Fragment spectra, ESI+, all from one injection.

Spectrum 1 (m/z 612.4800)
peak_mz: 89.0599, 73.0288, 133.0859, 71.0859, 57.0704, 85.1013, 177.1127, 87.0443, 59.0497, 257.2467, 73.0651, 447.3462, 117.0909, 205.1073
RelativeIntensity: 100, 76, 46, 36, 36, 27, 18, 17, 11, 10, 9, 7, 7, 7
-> By mass alone: 89.0599 C4H9O2+, 87.0443 C4H7O2+, 85.1013 C6H13+, 73.0288 C3H5O2+, 71.0859 C5H11+, 59.0497 C3H7O+, 57.0704 C4H9+. Candidate ion formulas, none certain: C35H66NO7+, score 0.27. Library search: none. Eluted at 5.8 min.

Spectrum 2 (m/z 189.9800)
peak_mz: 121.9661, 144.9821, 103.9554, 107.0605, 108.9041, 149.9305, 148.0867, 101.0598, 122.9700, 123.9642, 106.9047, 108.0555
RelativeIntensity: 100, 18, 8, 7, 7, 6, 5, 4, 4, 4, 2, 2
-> Likely inorganic or metal-containing ion. Estimated probability 0.80. Eluted at 6.2 min.

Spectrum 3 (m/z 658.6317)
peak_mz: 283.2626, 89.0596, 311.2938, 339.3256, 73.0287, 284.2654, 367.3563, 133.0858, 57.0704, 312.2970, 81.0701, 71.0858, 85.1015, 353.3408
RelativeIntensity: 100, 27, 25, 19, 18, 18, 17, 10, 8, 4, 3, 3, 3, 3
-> By mass alone: 89.0596 C4H9O2+, 73.0287 C3H5O2+, 57.0704 C4H9+. Formula: undetermined. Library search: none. Eluted at 6.0 min.

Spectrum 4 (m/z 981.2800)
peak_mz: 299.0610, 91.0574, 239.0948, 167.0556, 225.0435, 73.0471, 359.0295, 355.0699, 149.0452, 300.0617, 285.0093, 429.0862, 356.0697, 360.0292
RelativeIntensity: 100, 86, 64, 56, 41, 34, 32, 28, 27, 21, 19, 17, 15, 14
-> Likely siloxane background ion. Estimated probability 0.95. Eluted at 6.2 min.

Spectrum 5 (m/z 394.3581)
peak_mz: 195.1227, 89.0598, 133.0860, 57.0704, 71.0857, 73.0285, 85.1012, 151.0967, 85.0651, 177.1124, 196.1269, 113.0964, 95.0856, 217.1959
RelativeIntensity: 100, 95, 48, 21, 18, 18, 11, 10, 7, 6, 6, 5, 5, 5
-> By mass alone: 89.0598 C4H9O2+, 85.1012 C6H13+, 73.0285 C3H5O2+, 71.0857 C5H11+, 57.0704 C4H9+. Formula: undetermined. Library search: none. Eluted at 6.1 min.

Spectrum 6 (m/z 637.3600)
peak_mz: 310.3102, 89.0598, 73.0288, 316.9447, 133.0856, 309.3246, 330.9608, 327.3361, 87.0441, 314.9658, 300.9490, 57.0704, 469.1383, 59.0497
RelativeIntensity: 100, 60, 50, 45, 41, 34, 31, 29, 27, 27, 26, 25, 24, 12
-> By mass alone: 89.0598 C4H9O2+, 87.0441 C4H7O2+, 73.0288 C3H5O2+, 59.0497 C3H7O+, 57.0704 C4H9+. Formula: undetermined. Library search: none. Eluted at 6.0 min.

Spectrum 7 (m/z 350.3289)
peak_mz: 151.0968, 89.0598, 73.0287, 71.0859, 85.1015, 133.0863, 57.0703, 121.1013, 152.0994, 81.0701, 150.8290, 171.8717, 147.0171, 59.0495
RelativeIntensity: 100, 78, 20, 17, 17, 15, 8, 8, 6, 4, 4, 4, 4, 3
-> [M+NH4]+ of C19H40O4; a weak lead is 2-[2-(2-tridecoxyethoxy)ethoxy]ethanol, CCCCCCCCCCCCCOCCOCCOCCO or something close to it. Likely class: Organooxygen compounds. Estimated probability 0.56. Eluted at 6.3 min.
Candidates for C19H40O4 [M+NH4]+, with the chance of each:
  0.56 2-[2-(2-tridecoxyethoxy)ethoxy]ethanol, CCCCCCCCCCCCCOCCOCCOCCO
  0.07 2-[2-[2-(11-methyldodecoxy)ethoxy]ethoxy]ethanol, CC(C)CCCCCCCCCCOCCOCCOCCO
  0.37 other
Assigned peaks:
  151.0968: C6H15O4+
  121.1013: C9H13+
  85.1015: C6H13+
  81.0701: C6H9+
  73.0287: C3H5O2+
  71.0859: C5H11+
  57.0703: C4H9+

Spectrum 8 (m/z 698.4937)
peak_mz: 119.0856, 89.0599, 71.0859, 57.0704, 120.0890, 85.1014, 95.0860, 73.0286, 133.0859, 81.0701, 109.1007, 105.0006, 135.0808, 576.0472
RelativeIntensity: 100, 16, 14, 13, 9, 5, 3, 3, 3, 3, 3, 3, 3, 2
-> By mass alone: 119.0856 C9H11+, 89.0599 C4H9O2+, 71.0859 C5H11+, 57.0704 C4H9+. Candidate ion formulas, none certain: C41H68N3O4S+, score 0.09. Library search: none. Eluted at 6.1 min.

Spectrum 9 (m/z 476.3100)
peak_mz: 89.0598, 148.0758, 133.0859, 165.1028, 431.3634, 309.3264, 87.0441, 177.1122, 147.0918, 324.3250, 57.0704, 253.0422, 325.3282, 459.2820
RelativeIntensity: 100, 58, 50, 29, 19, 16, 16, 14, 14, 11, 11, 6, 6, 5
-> Ion formula probably C20H46NO11+. Estimated probability 0.58. Eluted at 5.9 min.
Assigned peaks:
  459.2820: C20H43O11+ (NH3 lost)
  177.1122: C8H17O4+
  133.0859: C6H13O3+
  89.0598: C4H9O2+
  87.0441: C4H7O2+
  57.0704: C4H9+

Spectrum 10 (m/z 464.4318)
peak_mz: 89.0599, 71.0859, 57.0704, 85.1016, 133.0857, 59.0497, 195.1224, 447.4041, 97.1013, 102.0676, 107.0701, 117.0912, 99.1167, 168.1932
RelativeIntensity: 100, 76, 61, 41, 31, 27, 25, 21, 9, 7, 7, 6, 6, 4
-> [M+NH4]+ of C26H54O5; a weak lead is 2-[2-[2-(2-octadecoxyethoxy)ethoxy]ethoxy]ethanol, CCCCCCCCCCCCCCCCCCOCCOCCOCCOCCO or something close to it. Likely class: Organooxygen compounds. Estimated probability 0.52. Eluted at 6.1 min.
Candidates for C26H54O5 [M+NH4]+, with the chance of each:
  0.42 2-[2-[2-(2-octadecoxyethoxy)ethoxy]ethoxy]ethanol, CCCCCCCCCCCCCCCCCCOCCOCCOCCOCCO
  0.58 other
Assigned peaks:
  447.4041: C26H55O5+ (NH3 lost)
  195.1224: C8H19O5+
  117.0912: C6H13O2+
  107.0701: C4H11O3+
  99.1167: C7H15+
  97.1013: C7H13+
  85.1016: C6H13+
  71.0859: C5H11+
  59.0497: C3H7O+
  57.0704: C4H9+

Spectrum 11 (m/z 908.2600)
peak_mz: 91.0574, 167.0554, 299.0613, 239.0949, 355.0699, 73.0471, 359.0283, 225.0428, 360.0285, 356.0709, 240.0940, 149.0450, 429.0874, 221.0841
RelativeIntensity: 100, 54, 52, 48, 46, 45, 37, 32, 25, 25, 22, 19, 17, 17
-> Likely siloxane background ion. Estimated probability 0.95. Eluted at 6.2 min.

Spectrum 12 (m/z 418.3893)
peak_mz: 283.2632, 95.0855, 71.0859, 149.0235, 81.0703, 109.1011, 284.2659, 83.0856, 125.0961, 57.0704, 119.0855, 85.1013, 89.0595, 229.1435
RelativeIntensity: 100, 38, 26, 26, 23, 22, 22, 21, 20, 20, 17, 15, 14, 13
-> By mass alone: 119.0855 C9H11+, 109.1011 C8H13+, 95.0855 C7H11+, 89.0595 C4H9O2+, 85.1013 C6H13+, 83.0856 C6H11+, 81.0703 C6H9+, 71.0859 C5H11+, 57.0704 C4H9+. Candidate ion formulas, none certain: C24H52NO4+, score 0.16. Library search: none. Eluted at 6.2 min.

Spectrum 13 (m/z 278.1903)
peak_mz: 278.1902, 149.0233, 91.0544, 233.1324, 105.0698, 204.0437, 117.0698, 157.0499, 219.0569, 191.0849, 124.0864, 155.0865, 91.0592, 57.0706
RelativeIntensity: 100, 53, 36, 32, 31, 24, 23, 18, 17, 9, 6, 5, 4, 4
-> The ion is C20H24N+. Likely class: Dibenzocycloheptenes. Estimated probability 0.97. Eluted at 6.0 min.
Assigned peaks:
  278.1902: C20H24N+ (precursor)
  233.1324: C18H17+ (C2H7N lost)
  191.0849: C15H11+ (C5H13N lost)
  155.0865: C12H11+
  117.0698: C9H9+
  105.0698: C8H9+
  91.0544: C7H7+
  57.0706: C4H9+

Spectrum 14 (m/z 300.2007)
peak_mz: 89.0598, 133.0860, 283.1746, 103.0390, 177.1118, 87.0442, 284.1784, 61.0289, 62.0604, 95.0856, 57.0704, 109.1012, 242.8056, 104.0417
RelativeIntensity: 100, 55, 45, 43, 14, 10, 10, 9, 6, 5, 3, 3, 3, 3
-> [M+NH4]+ of C12H26O7; a weak lead is Hexaethylene glycol, OCCOCCOCCOCCOCCOCCO or something close to it. Estimated probability 0.62. Eluted at 6.0 min.
Candidates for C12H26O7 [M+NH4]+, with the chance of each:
  0.45 Hexaethylene glycol, OCCOCCOCCOCCOCCOCCO
  0.55 other
Assigned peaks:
  283.1746: C12H27O7+ (NH3 lost)
  133.0860: C6H13O3+
  103.0390: C4H7O3+
  95.0856: C7H11+
  89.0598: C4H9O2+
  87.0442: C4H7O2+
  61.0289: C2H5O2+

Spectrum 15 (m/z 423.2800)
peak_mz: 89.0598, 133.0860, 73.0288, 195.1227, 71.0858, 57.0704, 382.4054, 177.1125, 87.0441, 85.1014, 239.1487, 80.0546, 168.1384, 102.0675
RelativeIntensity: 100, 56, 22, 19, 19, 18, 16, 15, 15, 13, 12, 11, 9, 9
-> By mass alone: 89.0598 C4H9O2+, 87.0441 C4H7O2+, 85.1014 C6H13+, 73.0288 C3H5O2+, 71.0858 C5H11+, 57.0704 C4H9+. Formula: undetermined. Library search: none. Eluted at 5.9 min.

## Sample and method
Instrument: Q Exactive
Study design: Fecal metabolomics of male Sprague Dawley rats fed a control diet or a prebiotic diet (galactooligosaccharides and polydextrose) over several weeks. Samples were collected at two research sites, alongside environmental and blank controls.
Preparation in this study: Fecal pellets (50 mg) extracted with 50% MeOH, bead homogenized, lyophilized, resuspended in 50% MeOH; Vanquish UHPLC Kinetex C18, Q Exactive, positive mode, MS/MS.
Sample metadata: run type: standard; material: sulfa drug standard mix (sulfamethazine, sulfamethizole, sulfachloropyridazine, amitriptyline, coumarin 314)
Project: ONR RatStudy
Keywords: Sleep Deprivation
Accession: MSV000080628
